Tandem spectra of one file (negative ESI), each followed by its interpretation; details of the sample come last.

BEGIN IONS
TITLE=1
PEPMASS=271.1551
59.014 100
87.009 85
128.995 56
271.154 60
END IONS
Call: Ion formula C14H23O5-; adduct and structure open. A better scan would help confirm this. Estimated probability 0.96. The spectrum may be mixed. It comes off at 15.9 min. CE 30.
Peak formulas, by exact mass: 59.014 C2H3O2- | 87.009 C3H3O3- (loss of C11H20O2) | 271.154 C14H23O5- precursor

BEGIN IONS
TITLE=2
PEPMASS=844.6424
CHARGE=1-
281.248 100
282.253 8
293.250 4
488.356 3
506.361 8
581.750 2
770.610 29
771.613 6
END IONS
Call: Tentative composition C47H91NO9P-. It comes off at 16.0 min. CE 30.
Peak formulas, by exact mass: 281.248 C18H33O2- | 506.361 C26H53NO6P-

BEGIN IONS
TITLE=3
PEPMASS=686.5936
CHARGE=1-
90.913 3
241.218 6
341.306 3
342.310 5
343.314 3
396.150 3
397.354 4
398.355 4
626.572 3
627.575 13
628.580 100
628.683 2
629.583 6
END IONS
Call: Tentative composition C40H80NO7-. Some main peaks are unassigned, so the spectrum may be mixed. It comes off at 15.9 min. CE 30.

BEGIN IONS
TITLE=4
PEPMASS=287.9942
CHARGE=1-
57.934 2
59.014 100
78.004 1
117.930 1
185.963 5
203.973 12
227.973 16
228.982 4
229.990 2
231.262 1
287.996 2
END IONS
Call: Losses from the precursor: C2H4O2 to 227.973. Candidate ion formulas, none certain: C8H8N3O5P2- 0.59. If right, neutral C8H9N3O5P2, [M-H]-. If C8H8N3O5P2-: peaks explained: 227.973 C6H4N3O3P2-, 203.973 C4H4N3O3P2-, 59.014 C2H3O2-. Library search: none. It comes off at 16.0 min. CE 30.

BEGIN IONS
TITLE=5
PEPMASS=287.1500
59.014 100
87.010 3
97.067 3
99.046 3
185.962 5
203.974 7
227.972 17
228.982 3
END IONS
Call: Tentative composition C14H23O6-. Estimated probability 0.57. The spectrum may be mixed. It comes off at 15.9 min. CE 30.
Peak formulas, by exact mass: 59.014 C2H3O2-

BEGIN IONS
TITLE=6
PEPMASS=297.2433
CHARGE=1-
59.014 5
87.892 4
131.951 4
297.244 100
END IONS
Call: Tentative composition C18H33O3-. It comes off at 16.0 min. CE 30.

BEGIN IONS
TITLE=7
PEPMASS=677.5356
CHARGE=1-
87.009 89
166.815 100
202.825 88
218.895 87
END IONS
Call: Reads as inorganic or metal-containing ion. Estimated probability 0.65. It comes off at 16.0 min. CE 30.

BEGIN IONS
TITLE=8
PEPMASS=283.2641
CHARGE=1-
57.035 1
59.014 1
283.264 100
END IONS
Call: Ion formula C18H35O2-; adduct and structure open. A better scan would help confirm this. Estimated probability 0.97. It comes off at 16.0 min. CE 30.
Peak formulas, by exact mass: 57.035 C3H5O- | 59.014 C2H3O2- | 283.264 C18H35O2- precursor

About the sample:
Organism or sample type: Caenorhabditis elegans
Acquired on: Thermo Orbitrap ID-X Tribrid
Method: negative mode lipidomics, C18
Time: day 1 adult
Medium: NGM plates with OP50, 51 mM NaCl
Material: whole worms (day 1 adults)
Genotype: wild type
Sample: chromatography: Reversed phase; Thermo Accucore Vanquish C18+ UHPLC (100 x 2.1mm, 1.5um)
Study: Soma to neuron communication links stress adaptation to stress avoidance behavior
